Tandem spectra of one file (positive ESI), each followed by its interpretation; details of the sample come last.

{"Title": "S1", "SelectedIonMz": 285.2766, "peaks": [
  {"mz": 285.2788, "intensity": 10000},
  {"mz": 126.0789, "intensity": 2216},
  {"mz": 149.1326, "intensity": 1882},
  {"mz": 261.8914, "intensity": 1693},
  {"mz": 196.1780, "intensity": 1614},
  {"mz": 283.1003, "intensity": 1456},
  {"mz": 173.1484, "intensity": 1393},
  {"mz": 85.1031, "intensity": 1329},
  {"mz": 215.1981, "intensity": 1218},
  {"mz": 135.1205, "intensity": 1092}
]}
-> Ion formula probably C18H37O2+. A better scan would help confirm this. It comes off at 8.2 min.

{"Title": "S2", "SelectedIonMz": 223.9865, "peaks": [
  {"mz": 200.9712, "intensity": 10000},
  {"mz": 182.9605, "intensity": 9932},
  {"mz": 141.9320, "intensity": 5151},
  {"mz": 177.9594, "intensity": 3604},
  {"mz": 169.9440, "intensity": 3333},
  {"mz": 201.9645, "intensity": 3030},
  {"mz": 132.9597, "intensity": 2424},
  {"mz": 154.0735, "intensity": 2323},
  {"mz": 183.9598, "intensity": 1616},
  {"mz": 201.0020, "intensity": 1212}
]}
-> Likely inorganic or metal-containing ion. A better scan would help confirm this. Estimated probability 0.60. It comes off at 8.3 min.

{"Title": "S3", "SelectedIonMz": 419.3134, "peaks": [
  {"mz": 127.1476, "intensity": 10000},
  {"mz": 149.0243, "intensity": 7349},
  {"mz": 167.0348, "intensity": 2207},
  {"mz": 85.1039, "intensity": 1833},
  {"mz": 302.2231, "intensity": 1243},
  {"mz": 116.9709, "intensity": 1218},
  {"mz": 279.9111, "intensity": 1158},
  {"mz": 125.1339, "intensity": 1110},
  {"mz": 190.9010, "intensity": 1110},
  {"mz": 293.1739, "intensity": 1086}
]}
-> Likely formula C26H42O4 ([M+H]+, ion C26H43O4+). Estimated probability 0.72. It comes off at 8.8 min.
Candidates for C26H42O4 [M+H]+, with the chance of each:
  Diisononyl phthalate, CC(C)CCCCCCOC(=O)c1ccccc1C(=O)OCCCCCCC(C)C (20%)
  Bis(3,5,5-trimethylhexyl) phthalate, CC(CCOC(=O)c1ccccc1C(=O)OCCC(C)CC(C)(C)C)CC(C)(C)C (4%)
  Octyl decyl phthalate, CCCCCCCCCCOC(=O)c1ccccc1C(=O)OCCCCCCCC (4%)
  bis(4,5-dimethylheptyl) benzene-1,2-dicarboxylate, CCC(C)C(C)CCCOC(=O)c1ccccc1C(=O)OCCCC(C)C(C)CC (4%)
  bis(3,4,4-trimethylhexyl) benzene-1,2-dicarboxylate, CCC(C)(C)C(C)CCOC(=O)c1ccccc1C(=O)OCCC(C)C(C)(C)CC (3%)
  something else (65%)

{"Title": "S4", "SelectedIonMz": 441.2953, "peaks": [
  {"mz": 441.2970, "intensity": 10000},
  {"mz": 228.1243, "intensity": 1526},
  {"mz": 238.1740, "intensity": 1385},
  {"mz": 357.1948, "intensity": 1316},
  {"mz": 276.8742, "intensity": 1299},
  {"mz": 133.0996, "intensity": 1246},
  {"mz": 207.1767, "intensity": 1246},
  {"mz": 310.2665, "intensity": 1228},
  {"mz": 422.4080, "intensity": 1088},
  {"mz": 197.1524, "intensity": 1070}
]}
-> The ion is C26H42NaO4+. This ion alone may not settle the call. It comes off at 8.8 min.

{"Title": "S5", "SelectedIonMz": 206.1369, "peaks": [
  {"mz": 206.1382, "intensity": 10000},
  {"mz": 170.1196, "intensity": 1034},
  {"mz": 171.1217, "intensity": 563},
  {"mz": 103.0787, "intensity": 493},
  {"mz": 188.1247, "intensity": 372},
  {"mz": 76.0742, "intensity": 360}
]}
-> Precursor loses H2O to 188.1247. Ion formula probably C9H20NO4+. It comes off at 8.5 min.

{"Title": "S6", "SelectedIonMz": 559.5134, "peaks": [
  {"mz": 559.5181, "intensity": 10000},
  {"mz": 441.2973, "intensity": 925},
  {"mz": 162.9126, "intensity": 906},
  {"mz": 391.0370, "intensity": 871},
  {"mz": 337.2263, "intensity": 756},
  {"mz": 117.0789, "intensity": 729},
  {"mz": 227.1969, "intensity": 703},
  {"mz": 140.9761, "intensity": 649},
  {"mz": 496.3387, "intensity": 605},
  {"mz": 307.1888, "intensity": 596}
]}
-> The ion is C34H68N2NaO2+. This ion alone may not settle the call. It comes off at 8.9 min.

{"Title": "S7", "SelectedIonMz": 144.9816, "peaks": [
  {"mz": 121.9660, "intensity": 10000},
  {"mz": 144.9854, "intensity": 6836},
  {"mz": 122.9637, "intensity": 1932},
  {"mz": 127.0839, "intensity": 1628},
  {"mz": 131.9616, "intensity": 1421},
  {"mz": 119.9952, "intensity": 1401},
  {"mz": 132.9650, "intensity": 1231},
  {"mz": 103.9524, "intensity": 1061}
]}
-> Likely inorganic or metal-containing ion. Estimated probability 0.80. It comes off at 8.5 min.

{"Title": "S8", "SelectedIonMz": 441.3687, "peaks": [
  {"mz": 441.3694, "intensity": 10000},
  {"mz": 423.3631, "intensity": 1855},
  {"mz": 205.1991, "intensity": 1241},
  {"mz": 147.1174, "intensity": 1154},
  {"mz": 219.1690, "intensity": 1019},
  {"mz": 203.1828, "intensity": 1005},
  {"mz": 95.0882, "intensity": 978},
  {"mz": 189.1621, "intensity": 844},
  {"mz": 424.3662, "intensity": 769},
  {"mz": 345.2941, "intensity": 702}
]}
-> Ion formula probably C30H49O2+. It comes off at 8.0 min.

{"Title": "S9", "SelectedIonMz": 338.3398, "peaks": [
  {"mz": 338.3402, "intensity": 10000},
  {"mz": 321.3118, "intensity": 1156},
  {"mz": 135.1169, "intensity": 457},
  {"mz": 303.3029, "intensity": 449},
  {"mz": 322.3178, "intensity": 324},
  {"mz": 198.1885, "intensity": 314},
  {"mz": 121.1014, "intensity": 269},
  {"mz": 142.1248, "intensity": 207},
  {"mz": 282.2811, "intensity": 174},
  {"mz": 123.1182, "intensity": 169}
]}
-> Precursor loses NH3 to 321.3118, H2O + NH3 to 303.3029. Likely the lipid FA 22:1 amide (C22H43NO, [M+H]+). Estimated probability 0.75. It comes off at 8.4 min.

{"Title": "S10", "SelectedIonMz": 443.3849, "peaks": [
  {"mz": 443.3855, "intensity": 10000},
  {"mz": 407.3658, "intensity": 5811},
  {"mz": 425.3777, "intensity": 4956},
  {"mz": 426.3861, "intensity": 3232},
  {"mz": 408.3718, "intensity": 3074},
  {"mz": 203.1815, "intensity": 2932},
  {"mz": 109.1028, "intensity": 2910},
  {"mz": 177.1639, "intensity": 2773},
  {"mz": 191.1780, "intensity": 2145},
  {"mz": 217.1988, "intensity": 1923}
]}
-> Precursor loses H2O to 425.3777, 2 H2O to 407.3658. Ion formula probably C30H51O2+. Estimated probability 0.88. It comes off at 8.2 min.

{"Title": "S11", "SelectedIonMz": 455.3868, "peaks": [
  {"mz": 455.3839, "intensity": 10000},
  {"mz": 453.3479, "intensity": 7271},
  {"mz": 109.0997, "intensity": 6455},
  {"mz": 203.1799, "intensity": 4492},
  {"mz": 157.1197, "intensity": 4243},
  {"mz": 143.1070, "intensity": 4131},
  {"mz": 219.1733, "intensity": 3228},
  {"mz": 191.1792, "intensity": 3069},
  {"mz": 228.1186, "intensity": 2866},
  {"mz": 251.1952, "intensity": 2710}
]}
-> Ion formula probably C31H51O2+. Some main peaks are unassigned, so the spectrum may be mixed. It comes off at 8.5 min.

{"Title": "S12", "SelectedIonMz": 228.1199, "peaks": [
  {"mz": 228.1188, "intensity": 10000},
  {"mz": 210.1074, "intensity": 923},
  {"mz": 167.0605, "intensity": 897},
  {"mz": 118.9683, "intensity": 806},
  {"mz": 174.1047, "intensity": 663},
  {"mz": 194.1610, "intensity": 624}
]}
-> Precursor loses H2O to 210.1074. The ion is C9H19NNaO4+. This ion alone may not settle the call. It comes off at 8.8 min.

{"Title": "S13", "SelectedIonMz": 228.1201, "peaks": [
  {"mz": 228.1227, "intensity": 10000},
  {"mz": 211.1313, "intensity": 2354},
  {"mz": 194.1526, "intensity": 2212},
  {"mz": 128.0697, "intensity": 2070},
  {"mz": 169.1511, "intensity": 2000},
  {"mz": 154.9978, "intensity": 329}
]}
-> The ion is C9H19NNaO4+. This ion alone may not settle the call. It comes off at 8.5 min.

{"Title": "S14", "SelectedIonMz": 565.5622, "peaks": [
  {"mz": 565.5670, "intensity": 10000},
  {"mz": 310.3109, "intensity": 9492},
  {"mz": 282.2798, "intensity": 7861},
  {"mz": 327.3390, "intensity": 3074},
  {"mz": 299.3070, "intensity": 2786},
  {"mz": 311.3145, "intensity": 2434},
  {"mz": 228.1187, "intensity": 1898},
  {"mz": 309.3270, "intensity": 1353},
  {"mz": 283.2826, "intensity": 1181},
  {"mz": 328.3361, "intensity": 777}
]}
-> Likely N-[2-(hexadecanoylamino)ethyl]octadecanamide, CCCCCCCCCCCCCCCCCC(=O)NCCNC(=O)CCCCCCCCCCCCCCC or a close isomer (C36H72N2O2, [M+H]+). Estimated probability 0.71. It comes off at 8.5 min.
Candidates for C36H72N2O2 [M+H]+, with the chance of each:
  N-[2-(hexadecanoylamino)ethyl]octadecanamide, CCCCCCCCCCCCCCCCCC(=O)NCCNC(=O)CCCCCCCCCCCCCCC (71%)
  something else (29%)

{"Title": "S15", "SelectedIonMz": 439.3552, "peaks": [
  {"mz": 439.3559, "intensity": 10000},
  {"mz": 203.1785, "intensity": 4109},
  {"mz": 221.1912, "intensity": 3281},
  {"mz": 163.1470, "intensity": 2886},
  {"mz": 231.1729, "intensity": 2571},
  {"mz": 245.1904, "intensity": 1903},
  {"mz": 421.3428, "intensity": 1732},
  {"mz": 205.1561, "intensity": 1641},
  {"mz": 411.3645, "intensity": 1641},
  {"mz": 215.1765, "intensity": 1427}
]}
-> Precursor loses H2O to 421.3428. Ion formula probably C30H47O2+. Estimated probability 0.86. It comes off at 8.3 min.

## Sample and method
Acquired on: maXis
Study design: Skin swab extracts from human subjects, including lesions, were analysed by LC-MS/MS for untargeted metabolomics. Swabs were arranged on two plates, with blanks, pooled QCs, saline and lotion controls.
Run type: blank
Data set: skin swabs
